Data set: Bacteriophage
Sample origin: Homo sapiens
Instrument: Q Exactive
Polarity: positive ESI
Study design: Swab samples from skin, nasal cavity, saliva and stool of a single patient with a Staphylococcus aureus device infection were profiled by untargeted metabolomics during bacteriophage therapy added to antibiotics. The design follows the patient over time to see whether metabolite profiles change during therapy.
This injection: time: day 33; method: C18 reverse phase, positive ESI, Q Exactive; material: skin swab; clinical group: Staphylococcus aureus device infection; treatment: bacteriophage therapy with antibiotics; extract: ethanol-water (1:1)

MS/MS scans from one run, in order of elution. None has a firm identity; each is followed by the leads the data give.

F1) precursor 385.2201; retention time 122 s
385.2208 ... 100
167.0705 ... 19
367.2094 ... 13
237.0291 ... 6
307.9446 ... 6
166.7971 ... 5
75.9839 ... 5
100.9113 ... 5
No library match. Formula: undetermined. Losses from the precursor: H2O to 367.2094. Fragments with one fitting formula: 167.0705 C9H11O3+.

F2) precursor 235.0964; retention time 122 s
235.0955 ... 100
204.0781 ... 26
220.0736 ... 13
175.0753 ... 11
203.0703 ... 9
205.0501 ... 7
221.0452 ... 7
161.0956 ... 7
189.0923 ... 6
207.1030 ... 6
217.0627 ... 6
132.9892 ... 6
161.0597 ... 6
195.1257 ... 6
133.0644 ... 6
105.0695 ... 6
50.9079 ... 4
Best ion formula, uncertain: C13H15O4+. (p = 0.82).
Candidates for C13H14O4 [M+H]+, with the chance of each: 5,8-dimethoxy-6-methylnaphthalene-1,2-diol, COc1c(C)cc(OC)c2c(O)c(O)ccc12: 0.09; 3,6,8-Trimethoxynaphthalen-1-ol, COc1cc(O)c2c(OC)cc(OC)cc2c1: 0.07; other: 0.84

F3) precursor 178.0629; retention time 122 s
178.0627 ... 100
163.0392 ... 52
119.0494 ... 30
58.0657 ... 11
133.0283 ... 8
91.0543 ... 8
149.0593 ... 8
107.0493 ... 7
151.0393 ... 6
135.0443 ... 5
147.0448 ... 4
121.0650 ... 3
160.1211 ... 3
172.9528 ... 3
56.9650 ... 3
Probably not a sample metabolite as such: calcium adduct ion, CaC4H14N2O3+. (p = 0.57)

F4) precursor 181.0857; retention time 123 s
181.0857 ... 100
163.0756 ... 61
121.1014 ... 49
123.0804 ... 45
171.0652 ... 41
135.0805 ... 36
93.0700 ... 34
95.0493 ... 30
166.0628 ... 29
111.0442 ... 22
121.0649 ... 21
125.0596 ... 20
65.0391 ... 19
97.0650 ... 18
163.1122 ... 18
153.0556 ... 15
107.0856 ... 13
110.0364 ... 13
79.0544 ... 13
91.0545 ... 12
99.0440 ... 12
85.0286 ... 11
Peaks explained: 163.0756 C10H11O2+, 135.0805 C9H11O+, 123.0804 C8H11O+, 93.0700 C7H9+. Best ion formula, uncertain: C10H13O3+. (p = 0.65)

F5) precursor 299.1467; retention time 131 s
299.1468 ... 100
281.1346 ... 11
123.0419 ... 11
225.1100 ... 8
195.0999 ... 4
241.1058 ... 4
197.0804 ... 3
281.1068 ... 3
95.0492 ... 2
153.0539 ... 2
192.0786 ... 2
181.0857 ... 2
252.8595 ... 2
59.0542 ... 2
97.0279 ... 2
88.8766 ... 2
Best ion formula, uncertain: C13H24NaO6+. (p = 0.73)

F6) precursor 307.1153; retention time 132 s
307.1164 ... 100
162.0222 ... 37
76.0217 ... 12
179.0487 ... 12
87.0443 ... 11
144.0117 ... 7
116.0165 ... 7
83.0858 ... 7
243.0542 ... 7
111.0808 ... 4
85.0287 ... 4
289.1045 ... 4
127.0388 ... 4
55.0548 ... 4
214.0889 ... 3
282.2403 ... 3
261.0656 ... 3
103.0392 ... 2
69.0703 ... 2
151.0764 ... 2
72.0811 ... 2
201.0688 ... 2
Best ion formula, uncertain: C14H20NaO6+. A better scan would help confirm this.

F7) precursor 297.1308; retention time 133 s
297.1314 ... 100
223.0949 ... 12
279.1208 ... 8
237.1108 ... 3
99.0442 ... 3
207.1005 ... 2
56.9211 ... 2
Best ion formula, uncertain: C13H22NaO6+. (p = 0.68)

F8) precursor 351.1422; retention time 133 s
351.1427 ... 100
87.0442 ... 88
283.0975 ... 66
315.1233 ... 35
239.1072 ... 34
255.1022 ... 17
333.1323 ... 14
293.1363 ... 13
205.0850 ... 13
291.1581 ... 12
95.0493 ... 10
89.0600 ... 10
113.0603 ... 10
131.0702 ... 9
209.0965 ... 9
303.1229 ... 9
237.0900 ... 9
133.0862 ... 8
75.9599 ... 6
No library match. Formula: undetermined. Losses from the precursor: H2O to 333.1323, C6H10O4 to 205.0850. Fragments with one fitting formula: 131.0702 C6H11O3+, 113.0603 C6H9O2+, 95.0493 C6H7O+, 89.0600 C4H9O2+, 87.0442 C4H7O2+.

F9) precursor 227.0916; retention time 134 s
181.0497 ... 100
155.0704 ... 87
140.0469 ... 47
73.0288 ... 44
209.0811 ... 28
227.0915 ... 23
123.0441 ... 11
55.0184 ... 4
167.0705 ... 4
Main product ions: 181.0497 C9H9O4+, 155.0704 C8H11O3+. Likely COc1cc(C(=O)CCO)cc(OC)c1O (C11H14O5, [M+H]+). (p = 0.73).
Candidates for C11H14O5 [M+H]+, with the chance of each: COc1cc(C(=O)CCO)cc(OC)c1O: 0.73; other: 0.27

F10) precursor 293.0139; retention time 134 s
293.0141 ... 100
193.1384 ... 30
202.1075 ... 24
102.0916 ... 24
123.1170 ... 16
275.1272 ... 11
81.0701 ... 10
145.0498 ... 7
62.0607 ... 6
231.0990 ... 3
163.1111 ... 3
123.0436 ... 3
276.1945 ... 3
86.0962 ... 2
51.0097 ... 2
Ion formula C9H10N4NaO2S2+; adduct and structure open. Another ion of the same compound would help confirm this.

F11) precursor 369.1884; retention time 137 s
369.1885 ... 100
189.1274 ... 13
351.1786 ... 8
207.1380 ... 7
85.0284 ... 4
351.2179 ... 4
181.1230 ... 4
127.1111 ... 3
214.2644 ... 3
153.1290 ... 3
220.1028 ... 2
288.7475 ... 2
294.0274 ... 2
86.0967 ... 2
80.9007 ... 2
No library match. Formula: undetermined. Losses from the precursor: H2O to 351.1786. Fragments with one fitting formula: 86.0967 C5H12N+, 85.0284 C4H5O2+. Often a marker: 86.0967 (leucine or isoleucine immonium); isomers are possible.

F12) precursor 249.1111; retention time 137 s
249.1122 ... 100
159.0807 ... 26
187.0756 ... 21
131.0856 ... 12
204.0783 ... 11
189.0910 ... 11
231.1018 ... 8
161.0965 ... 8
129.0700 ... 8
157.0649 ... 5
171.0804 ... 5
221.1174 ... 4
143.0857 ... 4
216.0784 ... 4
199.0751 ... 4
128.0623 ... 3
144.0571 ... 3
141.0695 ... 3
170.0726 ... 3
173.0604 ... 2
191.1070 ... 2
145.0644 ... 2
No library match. Formula: undetermined. Losses from the precursor: H2O to 231.1018, CO to 221.1174, C2H4O2 to 189.0910. Fragments with one fitting formula: 171.0804 C12H11O+, 143.0857 C11H11+, 131.0856 C10H11+, 129.0700 C10H9+.

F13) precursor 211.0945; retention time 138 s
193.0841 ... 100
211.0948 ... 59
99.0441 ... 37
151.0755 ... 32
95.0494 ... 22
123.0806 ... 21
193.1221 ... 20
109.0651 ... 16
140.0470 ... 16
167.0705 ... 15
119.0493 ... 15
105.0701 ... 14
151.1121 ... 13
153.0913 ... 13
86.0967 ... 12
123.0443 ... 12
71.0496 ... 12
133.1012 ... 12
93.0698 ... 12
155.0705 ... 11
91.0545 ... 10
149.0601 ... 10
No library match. Formula: undetermined. Losses from the precursor: H2O to 193.0841. Fragments with one fitting formula: 167.0705 C9H11O3+, 133.1012 C10H13+, 99.0441 C5H7O2+, 93.0698 C7H9+, 71.0496 C4H7O+.

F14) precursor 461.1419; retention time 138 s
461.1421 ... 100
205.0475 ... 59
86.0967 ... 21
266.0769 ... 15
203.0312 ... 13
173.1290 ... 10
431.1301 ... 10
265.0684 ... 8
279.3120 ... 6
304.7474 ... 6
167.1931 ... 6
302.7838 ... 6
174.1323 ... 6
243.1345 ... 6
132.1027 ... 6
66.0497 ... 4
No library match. Formula candidates: C19H21N6O8+ (score 0.20, explains 58%). Fragments with one fitting formula: 173.1290 C8H17N2O2+, 86.0967 C5H12N+. Often a marker: 86.0967 (leucine or isoleucine immonium); isomers are possible.

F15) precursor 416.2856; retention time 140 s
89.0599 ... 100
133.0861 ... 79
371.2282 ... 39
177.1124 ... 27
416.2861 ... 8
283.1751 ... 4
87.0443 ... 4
Ion C18H42NO9+, likely [M+NH4]+ of C18H38O9; structure open. (p = 0.84).
Candidates for C18H38O9 [M+NH4]+, with the chance of each: 3,6,9,12,15,18,21,24-octaoxahexacosan-1-ol, CCOCCOCCOCCOCCOCCOCCOCCOCCO: 0.41; other: 0.59

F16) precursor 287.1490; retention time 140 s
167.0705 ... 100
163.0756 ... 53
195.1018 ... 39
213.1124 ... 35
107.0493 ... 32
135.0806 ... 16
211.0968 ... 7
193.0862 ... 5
[M+H]+ of C14H22O6; best candidate, uncertain: COc1cc(CCCO)cc(OC)c1OC(CO)CO. (p = 0.68).
Candidates for C14H22O6 [M+H]+, with the chance of each: COc1cc(CCCO)cc(OC)c1OC(CO)CO: 0.68; other: 0.32

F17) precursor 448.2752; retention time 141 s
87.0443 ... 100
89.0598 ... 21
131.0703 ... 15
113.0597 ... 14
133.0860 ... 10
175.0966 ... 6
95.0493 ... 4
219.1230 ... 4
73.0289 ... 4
Best ion formula, uncertain: C18H42NO11+. (p = 0.66)

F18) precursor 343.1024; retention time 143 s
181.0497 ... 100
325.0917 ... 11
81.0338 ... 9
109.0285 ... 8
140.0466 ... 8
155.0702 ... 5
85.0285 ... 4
[M+H-H2O]+ of C15H20O10; a weak lead is COc1cc(C(=O)OCC2OC(O)C(O)C(O)C2O)cc(OC)c1O or something close to it. Class: Tannins. (p = 0.59).
Candidates for C15H20O10 [M+H-H2O]+, with the chance of each: COc1cc(C(=O)OCC2OC(O)C(O)C(O)C2O)cc(OC)c1O: 0.59; Benzoic acid + 1O, 2MeO, O-Hex, COc1cc(C(=O)OC2OC(CO)C(O)C(O)C2O)cc(OC)c1O: 0.05; other: 0.36

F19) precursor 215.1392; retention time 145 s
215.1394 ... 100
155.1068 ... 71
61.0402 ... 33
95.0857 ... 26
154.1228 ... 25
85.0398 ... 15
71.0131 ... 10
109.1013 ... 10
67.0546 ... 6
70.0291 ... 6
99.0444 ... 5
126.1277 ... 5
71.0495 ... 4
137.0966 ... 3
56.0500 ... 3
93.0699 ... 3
Assigned ions: 155.1068 C9H15O2+, 95.0857 C7H11+. [M+H]+ of C10H18N2O3; best candidate, uncertain: Dethiobiotin, CC1NC(=O)NC1CCCCCC(=O)O. (p = 0.59).
Candidates for C10H18N2O3 [M+H]+, with the chance of each: Dethiobiotin, CC1NC(=O)NC1CCCCCC(=O)O: 0.59; other: 0.41

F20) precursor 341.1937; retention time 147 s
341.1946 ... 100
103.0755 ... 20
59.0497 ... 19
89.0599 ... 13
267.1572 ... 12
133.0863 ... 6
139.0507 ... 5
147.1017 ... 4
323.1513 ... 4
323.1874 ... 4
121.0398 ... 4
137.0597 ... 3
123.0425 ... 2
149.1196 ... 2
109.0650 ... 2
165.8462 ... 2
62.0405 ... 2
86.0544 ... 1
Best ion formula, uncertain: C16H30NaO6+. A better scan would help confirm this. (p = 0.80)

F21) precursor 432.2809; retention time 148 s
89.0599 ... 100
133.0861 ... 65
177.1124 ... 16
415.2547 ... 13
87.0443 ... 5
Likely Nonaethylene glycol, OCCOCCOCCOCCOCCOCCOCCOCCOCCO (C18H38O10, [M+NH4]+). (p = 0.88).
Candidates for C18H38O10 [M+NH4]+, with the chance of each: Nonaethylene glycol, OCCOCCOCCOCCOCCOCCOCCOCCOCCO: 0.88; other: 0.12

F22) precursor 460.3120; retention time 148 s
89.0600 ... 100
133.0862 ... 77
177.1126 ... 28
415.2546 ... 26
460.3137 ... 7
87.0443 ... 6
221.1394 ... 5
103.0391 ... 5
[M+NH4]+ of C20H42O10; best candidate, uncertain: PEG-10EO, CCOCCOCCOCCOCCOCCOCCOCCOCCOCCO. Class: Organooxygen compounds. (p = 0.54).
Candidates for C20H42O10 [M+NH4]+, with the chance of each: PEG-10EO, CCOCCOCCOCCOCCOCCOCCOCCOCCOCCO: 0.54; other: 0.46
